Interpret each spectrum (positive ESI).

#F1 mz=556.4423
89.0599=100% "C4H9O2+"
133.0861=62% "C6H13O3+"
177.1123=20% "C8H17O4+"
371.2293=13% "C16H35O9+"
87.0441=2%
ID: [M+NH4]+ of C28H58O9; probably Octaethylene glycol monododecyl ether, CCCCCCCCCCCCOCCOCCOCCOCCOCCOCCOCCOCCO or a near isomer. Confidence 0.75. Retention time: 6.8 min.
Structure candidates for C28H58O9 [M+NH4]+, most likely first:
Octaethylene glycol monododecyl ether, CCCCCCCCCCCCOCCOCCOCCOCCOCCOCCOCCOCCO: 0.75
not listed: 0.25

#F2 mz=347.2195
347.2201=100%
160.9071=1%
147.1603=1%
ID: Tentative composition C19H32NaO4+. This scan alone may not settle the call. Retention time: 6.9 min.

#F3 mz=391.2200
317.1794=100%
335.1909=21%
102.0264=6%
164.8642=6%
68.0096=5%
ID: Tentative composition C19H32N2NaO5+. Much of the strong signal is not assigned to this ion. Retention time: 6.8 min.

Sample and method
Source: Mus musculus
MS platform: Q Exactive
Preparation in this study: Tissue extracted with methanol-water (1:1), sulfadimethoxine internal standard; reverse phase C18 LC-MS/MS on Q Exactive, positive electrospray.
Sample: method: reverse phase C18, positive ESI, Q Exactive; material: stomach; extract: methanol-water (1:1)
Title: ABX 3D Mouse Plates 1-16
